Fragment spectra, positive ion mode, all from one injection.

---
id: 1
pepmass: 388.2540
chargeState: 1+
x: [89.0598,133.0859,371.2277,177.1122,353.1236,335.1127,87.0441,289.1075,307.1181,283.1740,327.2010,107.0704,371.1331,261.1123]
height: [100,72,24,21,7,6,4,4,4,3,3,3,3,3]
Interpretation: Likely Octaethylene glycol, OCCOCCOCCOCCOCCOCCOCCOCCO (C16H34O9, [M+NH4]+). Estimated probability 0.88. Retention 218 s.
Ranked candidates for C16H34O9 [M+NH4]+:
- Octaethylene glycol, OCCOCCOCCOCCOCCOCCOCCOCCO 0.88
- none of these 0.12
Peak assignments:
- 371.2277 = C16H35O9+ (loss of NH3)
- 177.1122 = C8H17O4+
- 133.0859 = C6H13O3+
- 89.0598 = C4H9O2+
- 87.0441 = C4H7O2+

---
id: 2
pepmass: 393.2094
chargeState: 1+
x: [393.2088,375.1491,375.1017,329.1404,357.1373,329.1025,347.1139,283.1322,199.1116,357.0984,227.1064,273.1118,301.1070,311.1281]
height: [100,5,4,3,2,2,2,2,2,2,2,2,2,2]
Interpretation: Tentative composition C16H34NaO9+. Another ion of the same compound would help confirm this. Retention 219 s.

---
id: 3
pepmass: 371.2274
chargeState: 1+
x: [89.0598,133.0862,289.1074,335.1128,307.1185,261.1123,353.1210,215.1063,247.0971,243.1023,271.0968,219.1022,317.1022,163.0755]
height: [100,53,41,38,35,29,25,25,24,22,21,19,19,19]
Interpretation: Tentative composition C16H35O9+. Retention 219 s.

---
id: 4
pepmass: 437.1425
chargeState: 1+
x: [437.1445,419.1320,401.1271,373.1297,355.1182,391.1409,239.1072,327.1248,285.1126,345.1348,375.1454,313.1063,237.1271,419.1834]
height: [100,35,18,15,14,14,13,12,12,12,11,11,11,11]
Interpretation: Precursor loses H2O to 419.1320. Retention 220 s.

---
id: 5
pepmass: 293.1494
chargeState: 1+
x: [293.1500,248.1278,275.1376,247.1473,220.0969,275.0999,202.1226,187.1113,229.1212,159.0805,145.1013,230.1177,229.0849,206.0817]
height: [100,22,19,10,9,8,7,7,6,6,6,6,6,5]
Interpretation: C15H21N2O4+; most likely C15H20N2O4 as [M+H]+. No structure assigned. Estimated probability 0.72. Retention 220 s.
Ranked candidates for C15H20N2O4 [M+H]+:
- Bripiodionen, CC(C)C1OC(=C2C(=O)C(CC(N)=O)N=C2O)C=CC1C 0.06
- Epiderstatin, CC1CC(C)C(O)=NC1=CC(=O)CC1CC(=O)N=C(O)C1 0.05
- none of these 0.89
Peak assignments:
- 293.1500 = C15H21N2O4+ precursor
- 248.1278 = C14H18NO3+ (loss of CH3NO)
- 230.1177 = C14H16NO2+ (loss of CH5NO2)
- 220.0969 = C12H14NO3+ (loss of C3H7NO)
- 206.0817 = C11H12NO3+ (loss of C4H9NO)
- 202.1226 = C13H16NO+ (loss of C2H5NO3)
- 187.1113 = C13H15O+
- 159.0805 = C11H11O+
- 145.1013 = C11H13+

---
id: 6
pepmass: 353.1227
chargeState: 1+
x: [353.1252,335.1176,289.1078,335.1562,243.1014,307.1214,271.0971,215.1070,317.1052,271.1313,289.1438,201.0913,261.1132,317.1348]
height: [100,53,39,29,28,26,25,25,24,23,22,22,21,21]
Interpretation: Tentative composition C17H21O8+. Estimated probability 0.60. Retention 221 s.
Peak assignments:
- 353.1252 = C17H21O8+ precursor
- 289.1078 = C16H17O5+ (loss of CH2O2 + H2O)
- 271.0971 = C16H15O4+ (loss of CH6O4)
- 261.1132 = C15H17O4+ (loss of C2H4O4)
- 243.1014 = C15H15O3+
- 215.1070 = C14H15O2+
- 201.0913 = C13H13O2+

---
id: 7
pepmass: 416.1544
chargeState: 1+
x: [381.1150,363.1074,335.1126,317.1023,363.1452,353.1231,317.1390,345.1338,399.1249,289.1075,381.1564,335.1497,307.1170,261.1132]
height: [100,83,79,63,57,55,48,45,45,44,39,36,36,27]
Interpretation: C18H26NO10+; most likely C18H22O10 as [M+NH4]+. No structure assigned. Estimated probability 0.98. Retention 222 s.
Peak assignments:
- 363.1074 = C18H19O8+ (loss of 2 H2O + NH3)
- 353.1231 = C17H21O8+ (loss of CH5NO2)
- 335.1126 = C17H19O7+ (loss of CH7NO3)
- 317.1023 = C17H17O6+ (loss of CH9NO4)
- 307.1170 = C16H19O6+
- 289.1075 = C16H17O5+
- 261.1132 = C15H17O4+

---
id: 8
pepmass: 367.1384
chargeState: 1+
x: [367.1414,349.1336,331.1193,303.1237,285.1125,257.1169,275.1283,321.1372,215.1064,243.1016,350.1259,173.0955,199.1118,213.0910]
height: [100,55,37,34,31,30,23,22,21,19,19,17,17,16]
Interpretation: Precursor loses CH2O2 + H2O to 303.1237. Retention 223 s.

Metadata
Source given for the study: environmental samples
Instrument: Q Exactive
Extract: solid phase extraction (PPL), methanol
Material: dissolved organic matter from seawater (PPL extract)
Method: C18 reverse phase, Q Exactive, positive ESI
Project: Lab ETNP 2017 and 2018
Tags: DOM, marine metabolomes
Repository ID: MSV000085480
